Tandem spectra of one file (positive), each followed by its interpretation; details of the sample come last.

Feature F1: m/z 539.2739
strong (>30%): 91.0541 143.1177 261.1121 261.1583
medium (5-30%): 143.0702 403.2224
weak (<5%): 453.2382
Small ions: 91.0541 C7H7+. Formula candidates: C30H39N2O7+, score 0.13. It comes off at 291 s.

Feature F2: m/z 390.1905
strong (>30%): 193.0858 [C11H13O3+]
medium (5-30%): 121.0283 [C7H5O2+] 135.0439 [C8H7O2+] 139.0388 [C7H7O3+]
weak (<5%): 175.0752 207.1014 [C12H15O3+]
Ion C21H28NO6+, likely [M+NH4]+ of C21H24O6; structure open. (p = 0.73). It comes off at 308 s.

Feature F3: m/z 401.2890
strong (>30%): 95.0855 [C7H11+] 113.0596 [C6H9O2+] 121.1010 [C9H13+] 157.0859 [C8H13O3+] 197.1170 [C11H17O3+]
medium (5-30%): 81.0700 [C6H9+] 93.0699 [C7H9+] 97.0646 [C6H9O+] 109.1012 [C8H13+] 125.0595 [C7H9O2+] 137.0960 [C9H13O+] 139.1116 [C9H15O+] 143.0699 [C7H11O3+] 149.1326 [C11H17+] 157.1220 [C9H17O2+] 177.1271 [C12H17O+] 365.2691 [C22H37O4+ (2 H2O lost)] 401.2851 [C22H41O6+ (precursor)]
Ion C22H41O6+, likely [M+H]+ of C22H40O6; structure open. (p = 0.83). It comes off at 294 s.

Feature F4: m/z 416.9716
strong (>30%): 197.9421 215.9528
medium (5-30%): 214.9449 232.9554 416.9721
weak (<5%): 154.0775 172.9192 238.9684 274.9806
Likely inorganic or metal-containing ion. (p = 0.80). It comes off at 295 s.

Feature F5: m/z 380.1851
strong (>30%): 163.0752 [C10H11O2+] 189.0909 [C12H13O2+] 198.1274 [C14H16N+] 216.1382 [C14H18NO+] 244.1329 [C15H18NO2+] 352.1904 [C22H26NO3+ (CO lost)]
medium (5-30%): 91.0541 [C7H7+] 113.0595 [C6H9O2+] 183.1040 [C13H13N+•] 234.1486 [C14H20NO2+] 262.1434 [C15H20NO3+] 334.1796 [C22H24NO2+ (CH2O2 lost)] 380.1846 [C23H26NO4+ (precursor)]
weak (<5%): 117.0694 158.0962 170.0964 [C12H12N+] 172.1118 [C12H14N+] 188.1431
Ion C23H26NO4+, likely [M+H]+ of C23H25NO4; structure open. (p = 0.84). It comes off at 292 s.

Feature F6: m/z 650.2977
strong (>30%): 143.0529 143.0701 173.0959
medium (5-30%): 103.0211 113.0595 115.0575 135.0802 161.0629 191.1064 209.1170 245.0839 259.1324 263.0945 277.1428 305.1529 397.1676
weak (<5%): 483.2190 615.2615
Formula candidates: C33H48NO10S+, score 0.16. It comes off at 296 s.

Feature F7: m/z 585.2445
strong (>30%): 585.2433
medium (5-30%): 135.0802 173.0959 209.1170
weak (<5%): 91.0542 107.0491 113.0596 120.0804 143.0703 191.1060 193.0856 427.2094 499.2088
Small ions: 91.0542 C7H7+. Formula candidates: C33H38NaO8+, score 0.13. It comes off at 316 s.

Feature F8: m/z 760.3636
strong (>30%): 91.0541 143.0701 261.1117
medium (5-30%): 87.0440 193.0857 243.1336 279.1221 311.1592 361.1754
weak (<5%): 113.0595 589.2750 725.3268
Small ions: 91.0541 C7H7+, 87.0440 C4H7O2+. It comes off at 306 s.

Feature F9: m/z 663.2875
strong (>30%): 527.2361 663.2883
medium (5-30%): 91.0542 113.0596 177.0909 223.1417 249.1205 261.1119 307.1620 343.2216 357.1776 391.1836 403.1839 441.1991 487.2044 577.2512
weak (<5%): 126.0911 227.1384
Small ions: 91.0542 C7H7+. It comes off at 324 s.

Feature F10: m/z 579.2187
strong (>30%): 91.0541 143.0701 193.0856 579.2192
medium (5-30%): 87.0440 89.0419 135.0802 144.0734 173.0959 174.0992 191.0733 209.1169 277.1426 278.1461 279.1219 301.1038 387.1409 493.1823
Small ions: 91.0541 C7H7+, 87.0440 C4H7O2+. It comes off at 311 s.

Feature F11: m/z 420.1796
strong (>30%): 149.0596 [C9H9O2+] 211.0963 [C11H15O4+]
medium (5-30%): 105.0334 [C7H5O+] 174.1276 [C12H16N+] 259.1325 [C16H19O3+]
weak (<5%): 113.0595 298.1430 420.1794 [C25H26NO5+ (precursor)]
Best ion formula, uncertain: C25H26NO5+. (p = 0.52). It comes off at 324 s.

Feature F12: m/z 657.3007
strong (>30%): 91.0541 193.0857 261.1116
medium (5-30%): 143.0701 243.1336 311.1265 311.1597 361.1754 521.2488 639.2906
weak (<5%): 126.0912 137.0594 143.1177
Small ions: 91.0541 C7H7+. Formula candidates: C34H45N2O11+, score 0.22. It comes off at 293 s.

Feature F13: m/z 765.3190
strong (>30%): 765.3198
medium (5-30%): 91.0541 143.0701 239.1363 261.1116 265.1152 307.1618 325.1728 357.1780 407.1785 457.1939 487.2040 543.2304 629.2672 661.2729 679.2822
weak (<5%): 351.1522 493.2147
Small ions: 91.0541 C7H7+. It comes off at 306 s.

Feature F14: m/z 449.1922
strong (>30%): 449.1924 [C25H30NaO6+ (precursor)]
medium (5-30%): 121.0284 [C7H5O2+] 139.0388 [C7H7O3+] 193.0858 [C11H13O3+] 194.0892 202.1223 203.1261
weak (<5%): 80.0495 91.0540 [C7H7+] 113.0595 [C6H9O2+] 122.0317 140.0421 163.0749 [C10H11O2+] 175.0754 [C11H11O2+] 176.0788 229.1540 268.1314
[M+Na]+ of C25H30O6; best candidate, uncertain: C=C(C)C(=O)OCC(O)COc1ccc(C(C)(C)c2ccc(OCC3CO3)cc2)cc1. Class: Benzene and substituted derivatives. This ion alone may not settle the call. (p = 0.68). It comes off at 291 s.

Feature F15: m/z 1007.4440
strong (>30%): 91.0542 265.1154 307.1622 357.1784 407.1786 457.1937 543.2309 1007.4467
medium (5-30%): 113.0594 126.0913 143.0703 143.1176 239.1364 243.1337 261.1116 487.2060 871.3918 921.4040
Small ions: 91.0542 C7H7+. It comes off at 320 s.

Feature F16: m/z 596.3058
strong (>30%): 91.0541 [C7H7+] 113.0596 [C6H9O2+] 193.0857 [C11H13O3+]
medium (5-30%): 123.0803 [C8H11O+] 151.0753 [C9H11O2+]
weak (<5%): 95.0854
Best ion formula, uncertain: C25H51NNaO11S+. This ion alone may not settle the call. (p = 0.85). It comes off at 305 s.

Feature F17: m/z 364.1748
strong (>30%): 91.0541 [C7H7+] 211.0963 [C11H15O4+] 261.1117 [C15H17O4+]
Best ion formula, uncertain: C19H26NO6+. (p = 0.64). It comes off at 306 s.

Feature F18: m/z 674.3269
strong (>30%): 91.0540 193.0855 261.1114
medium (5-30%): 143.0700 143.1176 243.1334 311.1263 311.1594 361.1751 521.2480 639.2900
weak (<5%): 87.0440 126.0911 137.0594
Precursor loses H2O + NH3 to 639.2900. Small ions: 91.0540 C7H7+. It comes off at 293 s.

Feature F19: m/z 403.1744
strong (>30%): 121.0282 [C7H5O2+] 193.0856 [C11H13O3+]
medium (5-30%): 139.0387 [C7H7O3+] 175.0751 [C11H11O2+]
weak (<5%): 151.0387
Ion C22H27O7+, likely [M+H]+ of C22H26O7; structure open. (p = 0.89). It comes off at 292 s.

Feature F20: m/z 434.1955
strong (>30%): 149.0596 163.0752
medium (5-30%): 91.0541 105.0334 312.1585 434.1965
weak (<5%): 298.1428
Formula candidates: C26H28NO5+, score 0.60. Top candidate: [M+H]+ of C26H27NO5. If C26H28NO5+: fragment formulas: 312.1585 C19H22NO3+, 298.1428 C18H20NO3+, 163.0752 C10H11O2+, 149.0596 C9H9O2+, 105.0334 C7H5O+, 91.0541 C7H7+. It comes off at 326 s.

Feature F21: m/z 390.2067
strong (>30%): 163.0752 [C10H11O2+]
medium (5-30%): 91.0541 [C7H7+] 121.0281 [C7H5O2+] 193.0857 [C11H13O3+] 194.0961 [C14H12N+] 209.1197 254.1536 [C17H20NO+] 390.2055 [C25H28NO3+ (precursor)]
weak (<5%): 236.1429 [C17H18N+]
Ion C25H28NO3+, likely [M+H]+ of C25H27NO3; structure open. Class: Benzene and substituted derivatives. (p = 0.71). It comes off at 313 s.
Possible structures for C25H27NO3 [M+H]+ (probability): N-[2-(3-phenylpropoxy)phenyl]-4-propoxybenzamide, CCCOc1ccc(C(=O)Nc2ccccc2OCCCc2ccccc2)cc1 17% | N-[2-(3-phenylpropoxy)phenyl]-3-propoxybenzamide, CCCOc1cccc(C(=O)Nc2ccccc2OCCCc2ccccc2)c1 12% | N-[3-(3-phenylpropoxy)phenyl]-3-propoxybenzamide, CCCOc1cccc(C(=O)Nc2cccc(OCCCc3ccccc3)c2)c1 7% | N-[2-(3-phenylpropoxy)phenyl]-4-propan-2-yloxybenzamide, CC(C)Oc1ccc(C(=O)Nc2ccccc2OCCCc2ccccc2)cc1 6% | N-[3-(3-phenylpropoxy)phenyl]-4-propoxybenzamide, CCCOc1ccc(C(=O)Nc2cccc(OCCCc3ccccc3)c2)cc1 5% | other 53%

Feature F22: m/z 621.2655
strong (>30%): 621.2661 [C33H42NaO10+ (precursor)]
medium (5-30%): 91.0540 [C7H7+] 113.0596 [C6H9O2+] 135.0798 [C9H11O+] 143.0700 [C7H11O3+] 536.2317
weak (<5%): 108.0112 114.0626 157.0989 167.0259 173.0951 [C12H13O+] 193.0860 [C11H13O3+] 209.1166 [C12H17O3+] 273.0326 350.2309 369.0267 449.1904 [C25H30NaO6+] 467.2054
Best ion formula, uncertain: C33H42NaO10+. (p = 0.64). It comes off at 303 s.

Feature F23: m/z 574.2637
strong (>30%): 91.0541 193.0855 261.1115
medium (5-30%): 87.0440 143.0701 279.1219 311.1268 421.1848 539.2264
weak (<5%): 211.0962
Small ions: 91.0541 C7H7+, 87.0440 C4H7O2+. Formula candidates: C30H40NO10+, score 0.27. It comes off at 309 s.

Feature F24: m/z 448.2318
strong (>30%): 193.0858 [C11H13O3+]
medium (5-30%): 121.0283 [C7H5O2+] 139.0388 [C7H7O3+] 175.0752 [C11H11O2+]
weak (<5%): 123.0439 265.1430 [C15H21O4+]
Ion C24H34NO7+, likely [M+NH4]+ of C24H30O7; structure open. Class: Benzene and substituted derivatives. (p = 0.74). It comes off at 296 s.

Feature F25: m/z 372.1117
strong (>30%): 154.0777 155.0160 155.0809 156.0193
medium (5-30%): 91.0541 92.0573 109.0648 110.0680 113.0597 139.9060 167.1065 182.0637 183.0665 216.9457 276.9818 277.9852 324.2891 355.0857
Ion C16H23N2O4S2+, likely [M+NH4]+ of C16H19NO4S2; structure open. The selected precursor is its M+1 isotope peak. (p = 0.79). It comes off at 302 s.

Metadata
Organism: Homo sapiens
Acquired on: Q Exactive
Method: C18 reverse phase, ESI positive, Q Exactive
Clinical group: no disease reported
Extract: methanol-water (1:1)
Material: tooth powder
Project: phase2 1000 teeth
Tags: Teeth, Stains
Repository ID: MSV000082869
